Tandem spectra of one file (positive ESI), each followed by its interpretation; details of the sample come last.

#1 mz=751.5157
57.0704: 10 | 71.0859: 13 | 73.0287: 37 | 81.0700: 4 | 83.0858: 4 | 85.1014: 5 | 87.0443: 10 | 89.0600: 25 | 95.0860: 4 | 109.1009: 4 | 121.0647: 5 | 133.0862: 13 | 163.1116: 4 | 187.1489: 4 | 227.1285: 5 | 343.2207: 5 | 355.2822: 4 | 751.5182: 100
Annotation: Ion C37H76NaO13+, likely [M+Na]+ of C37H76O13; structure open. This ion alone may not settle the call. (p = 0.73). Retention time: 282 s.
Peaks: m/z 57.0704 C4H9+ | m/z 71.0859 C5H11+ | m/z 73.0287 C3H5O2+ | m/z 81.0700 C6H9+ | m/z 83.0858 C6H11+ | m/z 85.1014 C6H13+ | m/z 87.0443 C4H7O2+ | m/z 89.0600 C4H9O2+ | m/z 95.0860 C7H11+ | m/z 109.1009 C8H13+ | m/z 121.0647 C8H9O+ | m/z 133.0862 C6H13O3+ | m/z 163.1116 C11H15O+ | m/z 187.1489 C14H19+ | m/z 227.1285 C12H19O4+ | m/z 751.5182 C37H76NaO13+ precursor

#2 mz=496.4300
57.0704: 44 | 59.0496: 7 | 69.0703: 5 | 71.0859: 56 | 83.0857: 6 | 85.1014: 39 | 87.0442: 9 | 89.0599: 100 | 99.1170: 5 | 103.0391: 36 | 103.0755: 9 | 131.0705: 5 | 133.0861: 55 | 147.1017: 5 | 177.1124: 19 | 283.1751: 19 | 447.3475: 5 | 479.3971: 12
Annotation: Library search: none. No confident formula. Low-mass fragments fit 103.0391 C4H7O3+, 89.0599 C4H9O2+, 87.0442 C4H7O2+, 85.1014 C6H13+, 83.0857 C6H11+, 71.0859 C5H11+, 69.0703 C5H9+, 59.0496 C3H7O+, 57.0704 C4H9+. Commonly read as 89.0599 (polyethylene glycol unit), though other structures fit. Retention time: 282 s.

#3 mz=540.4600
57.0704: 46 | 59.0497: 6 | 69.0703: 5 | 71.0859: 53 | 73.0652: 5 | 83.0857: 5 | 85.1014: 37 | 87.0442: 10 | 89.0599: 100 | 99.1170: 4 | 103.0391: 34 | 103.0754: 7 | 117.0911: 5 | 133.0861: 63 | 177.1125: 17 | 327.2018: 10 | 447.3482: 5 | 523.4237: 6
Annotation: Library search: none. No confident formula. Low-mass fragments fit 103.0391 C4H7O3+, 89.0599 C4H9O2+, 87.0442 C4H7O2+, 85.1014 C6H13+, 83.0857 C6H11+, 71.0859 C5H11+, 69.0703 C5H9+, 59.0497 C3H7O+, 57.0704 C4H9+. Commonly read as 89.0599 (polyethylene glycol unit), though other structures fit. Retention time: 282 s.

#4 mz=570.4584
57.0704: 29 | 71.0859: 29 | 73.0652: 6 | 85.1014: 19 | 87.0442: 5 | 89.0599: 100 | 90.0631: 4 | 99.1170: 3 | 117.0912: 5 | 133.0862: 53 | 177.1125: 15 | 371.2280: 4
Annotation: Tentatively CCCCCCCCCCCCCOCCOCCOCCOCCOCCOCCOCCOCCO or a related isomer (C29H60O9, [M+NH4]+). (p = 0.54). Retention time: 283 s.
Peaks: m/z 57.0704 C4H9+ | m/z 71.0859 C5H11+ | m/z 73.0652 C4H9O+ | m/z 85.1014 C6H13+ | m/z 87.0442 C4H7O2+ | m/z 89.0599 C4H9O2+ | m/z 117.0912 C6H13O2+ | m/z 133.0862 C6H13O3+ | m/z 177.1125 C8H17O4+ | m/z 371.2280 C16H35O9+
Ranked candidates for C29H60O9 [M+NH4]+: 0.54 CCCCCCCCCCCCCOCCOCCOCCOCCOCCOCCOCCOCCO | 0.05 CC(C)CCCCCCCCCCOCCOCCOCCOCCOCCOCCOCCOCCO | 0.04 CCCCCCCCCCCC(C)OCCOCCOCCOCCOCCOCCOCCOCCO | 0.37 something else

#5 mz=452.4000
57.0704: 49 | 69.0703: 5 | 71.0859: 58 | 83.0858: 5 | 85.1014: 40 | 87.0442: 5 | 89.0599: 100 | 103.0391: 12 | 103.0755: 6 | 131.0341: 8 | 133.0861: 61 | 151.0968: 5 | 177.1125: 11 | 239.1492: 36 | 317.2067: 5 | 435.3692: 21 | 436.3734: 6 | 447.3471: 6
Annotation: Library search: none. No confident formula. Low-mass fragments fit 103.0391 C4H7O3+, 89.0599 C4H9O2+, 85.1014 C6H13+, 83.0858 C6H11+, 71.0859 C5H11+, 69.0703 C5H9+, 57.0704 C4H9+. Commonly read as 89.0599 (polyethylene glycol unit), though other structures fit. Retention time: 284 s.

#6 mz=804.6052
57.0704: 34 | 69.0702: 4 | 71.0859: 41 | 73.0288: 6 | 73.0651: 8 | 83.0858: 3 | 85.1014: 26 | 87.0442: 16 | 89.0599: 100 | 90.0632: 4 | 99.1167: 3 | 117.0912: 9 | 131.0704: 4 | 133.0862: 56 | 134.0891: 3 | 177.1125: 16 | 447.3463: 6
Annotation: Tentatively CCCCCCCCCCCCCCOCCOCCOCCOCCOCCOCCOCCOCCOCCOCCOCCOCCOCCO or a related isomer (C40H82O14, [M+NH4]+). (p = 0.52). Retention time: 285 s.
Peaks: m/z 57.0704 C4H9+ | m/z 71.0859 C5H11+ | m/z 73.0288 C3H5O2+ | m/z 73.0651 C4H9O+ | m/z 85.1014 C6H13+ | m/z 87.0442 C4H7O2+ | m/z 89.0599 C4H9O2+ | m/z 117.0912 C6H13O2+ | m/z 133.0862 C6H13O3+ | m/z 177.1125 C8H17O4+
Ranked candidates for C40H82O14 [M+NH4]+: 0.52 CCCCCCCCCCCCCCOCCOCCOCCOCCOCCOCCOCCOCCOCCOCCOCCOCCOCCO | 0.48 something else

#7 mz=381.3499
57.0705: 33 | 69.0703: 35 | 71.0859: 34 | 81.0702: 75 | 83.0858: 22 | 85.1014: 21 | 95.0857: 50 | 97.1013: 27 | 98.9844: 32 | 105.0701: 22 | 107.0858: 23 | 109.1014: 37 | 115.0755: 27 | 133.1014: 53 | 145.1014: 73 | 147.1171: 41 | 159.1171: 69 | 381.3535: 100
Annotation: Ion C28H45+, likely [M+H-2H2O]+ of C28H48O2; structure open. Likely class: Steroids and steroid derivatives. (p = 0.82). Retention time: 286 s.
Peaks: m/z 57.0705 C4H9+ | m/z 69.0703 C5H9+ | m/z 71.0859 C5H11+ | m/z 81.0702 C6H9+ | m/z 83.0858 C6H11+ | m/z 85.1014 C6H13+ | m/z 95.0857 C7H11+ | m/z 97.1013 C7H13+ | m/z 105.0701 C8H9+ | m/z 107.0858 C8H11+ | m/z 109.1014 C8H13+ | m/z 133.1014 C10H13+ | m/z 145.1014 C11H13+ | m/z 147.1171 C11H15+ | m/z 159.1171 C12H15+ | m/z 381.3535 C28H45+ precursor
Ranked candidates for C28H48O2 [M+H-2H2O]+: 0.10 CC(C)C(C)CCC(C)C1CCC2C3C(O)C=C4CC(O)CCC4(C)C3CCC12C | 0.90 something else

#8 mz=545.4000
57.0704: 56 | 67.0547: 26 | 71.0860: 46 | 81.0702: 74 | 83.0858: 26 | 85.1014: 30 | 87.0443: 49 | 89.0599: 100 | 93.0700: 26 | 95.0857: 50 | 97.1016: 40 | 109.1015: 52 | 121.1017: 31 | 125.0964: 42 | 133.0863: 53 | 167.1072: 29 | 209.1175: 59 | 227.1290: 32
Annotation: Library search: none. No confident formula. Low-mass fragments fit 109.1015 C8H13+, 97.1016 C7H13+, 95.0857 C7H11+, 93.0700 C7H9+, 89.0599 C4H9O2+, 87.0443 C4H7O2+, 85.1014 C6H13+, 83.0858 C6H11+, 81.0702 C6H9+, 71.0860 C5H11+, 67.0547 C5H7+, 57.0704 C4H9+. Commonly read as 89.0599 (polyethylene glycol unit), though other structures fit. Retention time: 287 s.

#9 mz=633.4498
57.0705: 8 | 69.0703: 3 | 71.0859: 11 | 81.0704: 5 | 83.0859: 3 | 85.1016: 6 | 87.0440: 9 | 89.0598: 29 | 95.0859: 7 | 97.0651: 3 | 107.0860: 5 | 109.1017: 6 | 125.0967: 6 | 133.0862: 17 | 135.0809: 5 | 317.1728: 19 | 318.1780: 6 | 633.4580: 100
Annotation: Ion formula probably C32H66NaO10+. This ion alone may not settle the call. (p = 0.53). Retention time: 288 s.
Peaks: m/z 57.0705 C4H9+ | m/z 69.0703 C5H9+ | m/z 71.0859 C5H11+ | m/z 81.0704 C6H9+ | m/z 83.0859 C6H11+ | m/z 85.1016 C6H13+ | m/z 87.0440 C4H7O2+ | m/z 89.0598 C4H9O2+ | m/z 95.0859 C7H11+ | m/z 97.0651 C6H9O+ | m/z 107.0860 C8H11+ | m/z 109.1017 C8H13+ | m/z 133.0862 C6H13O3+ | m/z 633.4580 C32H66NaO10+ precursor

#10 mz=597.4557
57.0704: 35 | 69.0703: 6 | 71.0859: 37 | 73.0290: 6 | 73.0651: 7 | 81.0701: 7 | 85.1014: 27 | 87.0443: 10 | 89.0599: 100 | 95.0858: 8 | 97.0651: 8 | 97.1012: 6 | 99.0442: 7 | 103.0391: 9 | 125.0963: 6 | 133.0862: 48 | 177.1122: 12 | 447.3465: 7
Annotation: Ion C31H65O10+, likely [M+H]+ of C31H64O10; structure open. A better scan would help confirm this. (p = 0.75). Retention time: 288 s.
Peaks: m/z 57.0704 C4H9+ | m/z 69.0703 C5H9+ | m/z 71.0859 C5H11+ | m/z 73.0290 C3H5O2+ | m/z 73.0651 C4H9O+ | m/z 81.0701 C6H9+ | m/z 85.1014 C6H13+ | m/z 87.0443 C4H7O2+ | m/z 89.0599 C4H9O2+ | m/z 95.0858 C7H11+ | m/z 97.0651 C6H9O+ | m/z 97.1012 C7H13+ | m/z 99.0442 C5H7O2+ | m/z 103.0391 C4H7O3+ | m/z 133.0862 C6H13O3+ | m/z 177.1122 C8H17O4+
Ranked candidates for C31H64O10 [M+H]+: 0.21 CCCCCCCCCCCCCOCCOCCOCCOCCOCCOCCOCCOCCOCCO | 0.04 CC(C)CCCCCCCCCCOCCOCCOCCOCCOCCOCCOCCOCCOCCO | 0.75 something else

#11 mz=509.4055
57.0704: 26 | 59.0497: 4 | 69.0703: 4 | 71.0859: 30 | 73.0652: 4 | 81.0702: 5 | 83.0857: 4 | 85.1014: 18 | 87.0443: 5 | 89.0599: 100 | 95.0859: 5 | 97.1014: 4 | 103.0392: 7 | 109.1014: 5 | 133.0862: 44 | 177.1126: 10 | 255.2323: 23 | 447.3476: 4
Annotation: Ion formula probably C27H57O8+. This ion alone may not settle the call. (p = 0.78). Retention time: 288 s.
Peaks: m/z 57.0704 C4H9+ | m/z 69.0703 C5H9+ | m/z 71.0859 C5H11+ | m/z 73.0652 C4H9O+ | m/z 81.0702 C6H9+ | m/z 85.1014 C6H13+ | m/z 87.0443 C4H7O2+ | m/z 95.0859 C7H11+ | m/z 97.1014 C7H13+ | m/z 103.0392 C4H7O3+ | m/z 109.1014 C8H13+ | m/z 255.2323 C16H31O2+

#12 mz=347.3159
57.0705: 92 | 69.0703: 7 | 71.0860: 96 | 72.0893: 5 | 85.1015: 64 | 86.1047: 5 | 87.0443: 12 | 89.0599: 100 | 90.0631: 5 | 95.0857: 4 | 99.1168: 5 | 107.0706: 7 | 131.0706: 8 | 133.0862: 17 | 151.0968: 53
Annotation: Tentatively 2-[2-(2-tetradecoxyethoxy)ethoxy]ethanol, CCCCCCCCCCCCCCOCCOCCOCCO or a related isomer (C20H42O4, [M+H]+). (p = 0.70). Retention time: 288 s.
Peaks: m/z 57.0705 C4H9+ | m/z 69.0703 C5H9+ | m/z 71.0860 C5H11+ | m/z 85.1015 C6H13+ | m/z 87.0443 C4H7O2+ | m/z 95.0857 C7H11+ | m/z 99.1168 C7H15+ | m/z 107.0706 C4H11O3+ | m/z 131.0706 C6H11O3+ | m/z 151.0968 C6H15O4+
Ranked candidates for C20H42O4 [M+H]+: 0.70 2-[2-(2-tetradecoxyethoxy)ethoxy]ethanol, CCCCCCCCCCCCCCOCCOCCOCCO | 0.30 something else

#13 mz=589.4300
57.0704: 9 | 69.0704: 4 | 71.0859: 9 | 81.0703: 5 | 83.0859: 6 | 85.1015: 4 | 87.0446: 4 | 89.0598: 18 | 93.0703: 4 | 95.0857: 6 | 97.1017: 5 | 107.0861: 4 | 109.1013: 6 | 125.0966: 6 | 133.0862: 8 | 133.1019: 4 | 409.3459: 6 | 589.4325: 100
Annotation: Ion formula probably C30H62NaO9+. This ion alone may not settle the call. (p = 0.70). Retention time: 289 s.
Peaks: m/z 57.0704 C4H9+ | m/z 69.0704 C5H9+ | m/z 71.0859 C5H11+ | m/z 81.0703 C6H9+ | m/z 83.0859 C6H11+ | m/z 85.1015 C6H13+ | m/z 87.0446 C4H7O2+ | m/z 89.0598 C4H9O2+ | m/z 93.0703 C7H9+ | m/z 95.0857 C7H11+ | m/z 97.1017 C7H13+ | m/z 107.0861 C8H11+ | m/z 109.1013 C8H13+ | m/z 133.0862 C6H13O3+ | m/z 133.1019 C10H13+ | m/z 589.4325 C30H62NaO9+ precursor

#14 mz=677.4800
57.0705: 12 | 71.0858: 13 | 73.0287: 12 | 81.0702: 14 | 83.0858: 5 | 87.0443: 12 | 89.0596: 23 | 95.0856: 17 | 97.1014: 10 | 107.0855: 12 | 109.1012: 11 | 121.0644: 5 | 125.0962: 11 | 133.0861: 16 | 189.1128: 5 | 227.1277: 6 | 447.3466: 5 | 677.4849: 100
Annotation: Ion C34H70NaO11+, likely [M+Na]+ of C34H70O11; structure open. This ion alone may not settle the call. (p = 0.76). Retention time: 289 s.
Peaks: m/z 57.0705 C4H9+ | m/z 71.0858 C5H11+ | m/z 73.0287 C3H5O2+ | m/z 81.0702 C6H9+ | m/z 83.0858 C6H11+ | m/z 87.0443 C4H7O2+ | m/z 89.0596 C4H9O2+ | m/z 95.0856 C7H11+ | m/z 97.1014 C7H13+ | m/z 107.0855 C8H11+ | m/z 109.1012 C8H13+ | m/z 121.0644 C8H9O+ | m/z 133.0861 C6H13O3+ | m/z 189.1128 C9H17O4+ | m/z 227.1277 C12H19O4+ | m/z 677.4849 C34H70NaO11+ precursor

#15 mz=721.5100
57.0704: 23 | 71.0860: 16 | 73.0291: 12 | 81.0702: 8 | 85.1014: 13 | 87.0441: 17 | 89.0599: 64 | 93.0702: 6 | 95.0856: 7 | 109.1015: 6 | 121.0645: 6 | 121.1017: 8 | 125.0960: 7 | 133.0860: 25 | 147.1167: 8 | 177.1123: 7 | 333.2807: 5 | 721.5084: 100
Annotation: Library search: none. Candidate ion formulas, none certain: C38H73O12+ 0.20. Low-mass fragments fit 147.1167 C11H15+, 109.1015 C8H13+, 95.0856 C7H11+, 93.0702 C7H9+, 89.0599 C4H9O2+, 87.0441 C4H7O2+, 85.1014 C6H13+, 81.0702 C6H9+, 73.0291 C3H5O2+, 71.0860 C5H11+, 57.0704 C4H9+. Commonly read as 89.0599 (polyethylene glycol unit), though other structures fit. Retention time: 290 s.

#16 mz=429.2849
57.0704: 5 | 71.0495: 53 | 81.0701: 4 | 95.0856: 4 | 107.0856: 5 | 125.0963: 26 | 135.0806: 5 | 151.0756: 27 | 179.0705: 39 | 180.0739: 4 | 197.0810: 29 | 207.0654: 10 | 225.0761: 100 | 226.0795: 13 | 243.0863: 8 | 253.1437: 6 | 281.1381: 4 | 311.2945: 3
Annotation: Ion C23H41O7+, likely [M+H]+ of C23H40O7; structure open. (p = 0.89). Retention time: 290 s.
Peaks: m/z 57.0704 C4H9+ | m/z 71.0495 C4H7O+ | m/z 107.0856 C8H11+ | m/z 151.0756 C9H11O2+ | m/z 179.0705 C10H11O3+ | m/z 197.0810 C10H13O4+ | m/z 207.0654 C11H11O4+ | m/z 225.0761 C11H13O5+ | m/z 243.0863 C11H15O6+ | m/z 253.1437 C14H21O4+

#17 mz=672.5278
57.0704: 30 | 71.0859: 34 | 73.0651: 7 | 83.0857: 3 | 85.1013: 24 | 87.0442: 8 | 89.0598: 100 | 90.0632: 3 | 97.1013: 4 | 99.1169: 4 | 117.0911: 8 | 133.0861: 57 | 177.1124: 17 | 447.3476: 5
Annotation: Tentatively CCCCCCCCCCCCCCOCCOCCOCCOCCOCCOCCOCCOCCOCCOCCO or a related isomer (C34H70O11, [M+NH4]+). Likely class: Organooxygen compounds. (p = 0.59). Retention time: 291 s.
Peaks: m/z 57.0704 C4H9+ | m/z 71.0859 C5H11+ | m/z 73.0651 C4H9O+ | m/z 85.1013 C6H13+ | m/z 87.0442 C4H7O2+ | m/z 89.0598 C4H9O2+ | m/z 117.0911 C6H13O2+ | m/z 133.0861 C6H13O3+ | m/z 177.1124 C8H17O4+
Ranked candidates for C34H70O11 [M+NH4]+: 0.59 CCCCCCCCCCCCCCOCCOCCOCCOCCOCCOCCOCCOCCOCCOCCO | 0.41 something else

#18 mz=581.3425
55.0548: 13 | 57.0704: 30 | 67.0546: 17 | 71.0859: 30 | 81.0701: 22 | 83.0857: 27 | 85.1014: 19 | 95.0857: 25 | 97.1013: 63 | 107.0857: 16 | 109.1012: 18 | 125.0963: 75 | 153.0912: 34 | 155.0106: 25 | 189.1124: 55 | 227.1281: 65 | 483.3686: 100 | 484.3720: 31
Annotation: Likely the lipid PA 25:1;O2 (C28H53O10P, [M+H]+). (p = 0.85). Retention time: 291 s.
Peaks: m/z 55.0548 C4H7+ | m/z 57.0704 C4H9+ | m/z 67.0546 C5H7+ | m/z 71.0859 C5H11+ | m/z 81.0701 C6H9+ | m/z 83.0857 C6H11+ | m/z 85.1014 C6H13+ | m/z 95.0857 C7H11+ | m/z 97.1013 C7H13+ | m/z 107.0857 C8H11+ | m/z 109.1012 C8H13+ | m/z 153.0912 C9H13O2+ | m/z 155.0106 C3H8O5P+ | m/z 189.1124 C9H17O4+ | m/z 227.1281 C12H19O4+ | m/z 483.3686 C28H51O6+ (loss of H3PO4)

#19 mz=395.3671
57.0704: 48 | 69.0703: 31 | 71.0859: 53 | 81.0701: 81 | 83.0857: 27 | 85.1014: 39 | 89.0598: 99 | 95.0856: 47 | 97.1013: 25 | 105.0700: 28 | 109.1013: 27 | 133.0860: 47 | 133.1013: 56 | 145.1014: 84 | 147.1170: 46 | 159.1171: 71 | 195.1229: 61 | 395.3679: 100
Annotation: Ion C29H47+, likely [M+H-2H2O]+ of C29H50O2; structure open. (p = 0.85). Retention time: 292 s.
Peaks: m/z 57.0704 C4H9+ | m/z 69.0703 C5H9+ | m/z 71.0859 C5H11+ | m/z 81.0701 C6H9+ | m/z 83.0857 C6H11+ | m/z 85.1014 C6H13+ | m/z 95.0856 C7H11+ | m/z 97.1013 C7H13+ | m/z 105.0700 C8H9+ | m/z 109.1013 C8H13+ | m/z 133.1013 C10H13+ | m/z 145.1014 C11H13+ | m/z 147.1170 C11H15+ | m/z 159.1171 C12H15+ | m/z 395.3679 C29H47+ precursor

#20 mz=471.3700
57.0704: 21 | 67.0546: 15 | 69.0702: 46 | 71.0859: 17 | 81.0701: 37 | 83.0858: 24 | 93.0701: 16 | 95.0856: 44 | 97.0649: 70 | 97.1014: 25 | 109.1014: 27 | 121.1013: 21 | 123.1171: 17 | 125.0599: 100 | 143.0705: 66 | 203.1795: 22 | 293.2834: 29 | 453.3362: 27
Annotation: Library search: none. Candidate ion formulas, none certain: C27H51O6+ 0.46. Low-mass fragments fit 123.1171 C9H15+, 109.1014 C8H13+, 97.1014 C7H13+, 95.0856 C7H11+, 93.0701 C7H9+, 83.0858 C6H11+, 81.0701 C6H9+, 71.0859 C5H11+, 69.0702 C5H9+, 67.0546 C5H7+, 57.0704 C4H9+. Retention time: 292 s.

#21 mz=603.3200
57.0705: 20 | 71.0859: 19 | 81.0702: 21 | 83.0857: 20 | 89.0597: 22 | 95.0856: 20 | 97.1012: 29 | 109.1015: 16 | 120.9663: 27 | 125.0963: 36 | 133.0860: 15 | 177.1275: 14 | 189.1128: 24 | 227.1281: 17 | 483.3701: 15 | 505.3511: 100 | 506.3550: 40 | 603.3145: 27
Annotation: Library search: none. No confident formula. Low-mass fragments fit 109.1015 C8H13+, 97.1012 C7H13+, 95.0856 C7H11+, 89.0597 C4H9O2+, 83.0857 C6H11+, 81.0702 C6H9+, 71.0859 C5H11+, 57.0705 C4H9+. Commonly read as 89.0597 (polyethylene glycol unit), though other structures fit. Retention time: 292 s.

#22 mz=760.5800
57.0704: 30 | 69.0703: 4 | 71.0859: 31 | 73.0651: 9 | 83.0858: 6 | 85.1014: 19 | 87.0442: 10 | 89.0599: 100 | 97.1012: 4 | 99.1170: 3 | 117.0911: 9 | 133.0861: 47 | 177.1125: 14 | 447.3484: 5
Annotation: Tentatively CCCCCCCCCCCCCCOCCOCCOCCOCCOCCOCCOCCOCCOCCOCCOCCOCCO or a related isomer (C38H78O13, [M+NH4]+). (p = 0.53). Retention time: 292 s.
Peaks: m/z 57.0704 C4H9+ | m/z 69.0703 C5H9+ | m/z 71.0859 C5H11+ | m/z 73.0651 C4H9O+ | m/z 83.0858 C6H11+ | m/z 85.1014 C6H13+ | m/z 87.0442 C4H7O2+ | m/z 89.0599 C4H9O2+ | m/z 117.0911 C6H13O2+ | m/z 133.0861 C6H13O3+ | m/z 177.1125 C8H17O4+
Ranked candidates for C38H78O13 [M+NH4]+: 0.53 CCCCCCCCCCCCCCOCCOCCOCCOCCOCCOCCOCCOCCOCCOCCOCCOCCO | 0.47 something else

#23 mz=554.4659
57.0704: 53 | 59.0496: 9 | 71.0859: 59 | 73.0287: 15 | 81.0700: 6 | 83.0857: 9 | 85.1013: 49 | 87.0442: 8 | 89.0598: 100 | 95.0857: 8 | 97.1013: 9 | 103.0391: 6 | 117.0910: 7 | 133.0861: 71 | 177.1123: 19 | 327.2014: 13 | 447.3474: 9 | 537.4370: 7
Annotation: Tentatively CCCCCCCCCCCCCCCOCCOCCOCCOCCOCCOCCOCCO or a related isomer (C29H60O8, [M+NH4]+). Likely class: Organooxygen compounds. (p = 0.63). Retention time: 293 s.
Peaks: m/z 57.0704 C4H9+ | m/z 59.0496 C3H7O+ | m/z 71.0859 C5H11+ | m/z 73.0287 C3H5O2+ | m/z 81.0700 C6H9+ | m/z 83.0857 C6H11+ | m/z 85.1013 C6H13+ | m/z 87.0442 C4H7O2+ | m/z 95.0857 C7H11+ | m/z 97.1013 C7H13+ | m/z 103.0391 C4H7O3+ | m/z 117.0910 C6H13O2+ | m/z 327.2014 C14H31O8+ | m/z 537.4370 C29H61O8+ (loss of NH3)
Ranked candidates for C29H60O8 [M+NH4]+: 0.63 CCCCCCCCCCCCCCCOCCOCCOCCOCCOCCOCCOCCO | 0.37 something else

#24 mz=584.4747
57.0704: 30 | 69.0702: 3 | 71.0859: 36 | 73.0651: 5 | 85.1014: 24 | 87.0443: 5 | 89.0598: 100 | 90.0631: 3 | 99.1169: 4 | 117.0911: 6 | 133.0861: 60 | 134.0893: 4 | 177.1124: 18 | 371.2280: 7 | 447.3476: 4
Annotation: Tentatively CCCCCCCCCCCCCCOCCOCCOCCOCCOCCOCCOCCOCCO or a related isomer (C30H62O9, [M+NH4]+). (p = 0.51). Retention time: 293 s.
Peaks: m/z 57.0704 C4H9+ | m/z 71.0859 C5H11+ | m/z 73.0651 C4H9O+ | m/z 85.1014 C6H13+ | m/z 87.0443 C4H7O2+ | m/z 89.0598 C4H9O2+ | m/z 117.0911 C6H13O2+ | m/z 133.0861 C6H13O3+ | m/z 177.1124 C8H17O4+ | m/z 371.2280 C16H35O9+
Ranked candidates for C30H62O9 [M+NH4]+: 0.51 CCCCCCCCCCCCCCOCCOCCOCCOCCOCCOCCOCCOCCO | 0.49 something else

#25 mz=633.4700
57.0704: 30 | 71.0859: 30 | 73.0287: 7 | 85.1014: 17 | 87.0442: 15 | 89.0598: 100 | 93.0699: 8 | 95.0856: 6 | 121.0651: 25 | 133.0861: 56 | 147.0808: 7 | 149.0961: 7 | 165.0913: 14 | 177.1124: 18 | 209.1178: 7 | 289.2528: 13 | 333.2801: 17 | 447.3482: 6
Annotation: Ion C36H66NaO7+, likely [M+Na]+ of C36H66O7; structure open. A better scan would help confirm this. (p = 0.83). Retention time: 294 s.
Peaks: m/z 57.0704 C4H9+ | m/z 71.0859 C5H11+ | m/z 73.0287 C3H5O2+ | m/z 85.1014 C6H13+ | m/z 87.0442 C4H7O2+ | m/z 93.0699 C7H9+ | m/z 95.0856 C7H11+ | m/z 121.0651 C8H9O+ | m/z 147.0808 C10H11O+ | m/z 149.0961 C10H13O+ | m/z 165.0913 C10H13O2+ | m/z 209.1178 C12H17O3+ | m/z 333.2801 C22H37O2+

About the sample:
Species: Homo sapiens
Instrument: Q Exactive
This injection: method: C18 reverse phase, positive ESI, Q Exactive; extract: ethanol-water (9:1); material: arm skin swab; time: day 3
Repository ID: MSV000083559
